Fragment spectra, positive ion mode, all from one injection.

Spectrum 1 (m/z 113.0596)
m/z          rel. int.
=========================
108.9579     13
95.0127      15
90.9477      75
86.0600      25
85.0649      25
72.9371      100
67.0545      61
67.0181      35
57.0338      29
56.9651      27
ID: Likely formula C6H8O2 ([M+H]+, ion C6H9O2+). The spectrum may be mixed. Observed at 4.5 min. Energy setting: 40.

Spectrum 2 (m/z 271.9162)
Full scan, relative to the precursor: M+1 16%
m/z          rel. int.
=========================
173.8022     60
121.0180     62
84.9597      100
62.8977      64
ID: Likely inorganic or metal-containing ion. Observed at 5.9 min. Energy setting: 40.

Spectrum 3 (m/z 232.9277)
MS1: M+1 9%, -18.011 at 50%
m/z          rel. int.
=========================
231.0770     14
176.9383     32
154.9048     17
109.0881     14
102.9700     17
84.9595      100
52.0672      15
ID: Likely inorganic or metal-containing ion. Observed at 4.9 min. Energy setting: 40.

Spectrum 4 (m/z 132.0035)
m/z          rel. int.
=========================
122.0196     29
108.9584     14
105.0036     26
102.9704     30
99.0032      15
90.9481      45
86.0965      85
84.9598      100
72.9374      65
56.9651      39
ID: Unassigned. The spectrum may be mixed. Observed at 5.5 min. Energy setting: 40.

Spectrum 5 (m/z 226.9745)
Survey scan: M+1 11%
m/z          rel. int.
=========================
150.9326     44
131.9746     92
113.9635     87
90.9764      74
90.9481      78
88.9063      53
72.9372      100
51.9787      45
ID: Likely inorganic or metal-containing ion. Observed at 4.6 min. Energy setting: 40.

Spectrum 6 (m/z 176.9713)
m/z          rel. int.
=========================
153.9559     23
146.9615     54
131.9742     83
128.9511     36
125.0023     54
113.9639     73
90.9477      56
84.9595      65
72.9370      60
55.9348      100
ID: Likely inorganic or metal-containing ion. The spectrum may be mixed. Observed at 5.5 min. Energy setting: 40.

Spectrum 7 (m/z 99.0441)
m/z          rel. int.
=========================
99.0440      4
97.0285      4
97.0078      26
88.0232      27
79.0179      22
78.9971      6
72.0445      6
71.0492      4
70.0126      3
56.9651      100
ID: Best ion formula, uncertain: C5H7O2+. This ion alone may not settle the call. Some main peaks are unassigned, so the spectrum may be mixed. The spectrum may be mixed. Observed at 5.3 min. Energy setting: 40.

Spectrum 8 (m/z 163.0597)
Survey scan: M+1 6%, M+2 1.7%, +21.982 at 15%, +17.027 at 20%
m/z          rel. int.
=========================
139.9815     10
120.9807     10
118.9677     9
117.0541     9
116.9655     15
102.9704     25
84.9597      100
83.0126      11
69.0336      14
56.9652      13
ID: Best ion formula, uncertain: C6H11O5+. Some main peaks are unassigned, so the spectrum may be mixed. Observed at 4.4 min. Energy setting: 40.

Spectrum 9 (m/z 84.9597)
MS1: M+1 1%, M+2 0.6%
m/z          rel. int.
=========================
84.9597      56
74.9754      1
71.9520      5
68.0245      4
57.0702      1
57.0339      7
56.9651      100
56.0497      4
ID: Likely inorganic or metal-containing ion. Observed at 5.4 min. Energy setting: 40.

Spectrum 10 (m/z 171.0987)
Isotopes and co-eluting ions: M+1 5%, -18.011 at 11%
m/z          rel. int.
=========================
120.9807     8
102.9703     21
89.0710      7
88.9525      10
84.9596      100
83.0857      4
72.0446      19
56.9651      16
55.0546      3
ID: Not annotated. Observed at 5.2 min. Energy setting: 40.

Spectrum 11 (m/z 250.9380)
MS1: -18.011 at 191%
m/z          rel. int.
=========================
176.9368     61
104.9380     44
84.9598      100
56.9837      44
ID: Likely inorganic or metal-containing ion. Observed at 5.7 min. Energy setting: 40.

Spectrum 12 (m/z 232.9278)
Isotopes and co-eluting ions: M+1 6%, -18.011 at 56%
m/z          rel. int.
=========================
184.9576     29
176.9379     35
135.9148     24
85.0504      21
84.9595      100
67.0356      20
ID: Likely inorganic or metal-containing ion. Observed at 5.5 min. Energy setting: 40.

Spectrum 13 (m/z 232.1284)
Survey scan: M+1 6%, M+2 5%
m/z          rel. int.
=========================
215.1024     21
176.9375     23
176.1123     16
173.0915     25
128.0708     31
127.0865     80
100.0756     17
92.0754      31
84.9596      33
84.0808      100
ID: Likely formula C9H17N3O4 ([M+H]+, ion C9H18N3O4+). Class: Carboxylic acids and derivatives. Observed at 4.8 min. Energy setting: 40.
Candidates for C9H17N3O4 [M+H]+, with the chance of each: N-acetylhomocitrulline, CC(=O)NC(CCCCNC(N)=O)C(=O)O (48%); none of these (52%)
Peak formulas, by exact mass: 84.0808 = C5H10N+ (loss of C4H8N2O4); 100.0756 = C5H10NO+ (loss of C4H8N2O3); 127.0865 = C6H11N2O+ (loss of C3H7NO3); 128.0708 = C6H10NO2+ (loss of C3H8N2O2); 173.0915 = C7H13N2O3+ (loss of C2H5NO); 215.1024 = C9H15N2O4+ (loss of NH3)

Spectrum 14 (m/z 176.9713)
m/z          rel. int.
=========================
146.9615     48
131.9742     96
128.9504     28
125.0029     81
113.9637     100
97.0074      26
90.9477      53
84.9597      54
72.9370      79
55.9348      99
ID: Likely inorganic or metal-containing ion. The spectrum may be mixed. Observed at 4.8 min. Energy setting: 40.

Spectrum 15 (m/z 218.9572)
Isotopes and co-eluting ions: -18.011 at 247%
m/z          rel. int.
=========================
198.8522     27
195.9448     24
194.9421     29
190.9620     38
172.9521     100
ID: Likely inorganic or metal-containing ion. Observed at 4.5 min. Energy setting: 40.

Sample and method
Organism or sample type: Canis lupus familiaris
Mass spectrometer: Thermo Q Exactive Orbitrap
Material: serum
Run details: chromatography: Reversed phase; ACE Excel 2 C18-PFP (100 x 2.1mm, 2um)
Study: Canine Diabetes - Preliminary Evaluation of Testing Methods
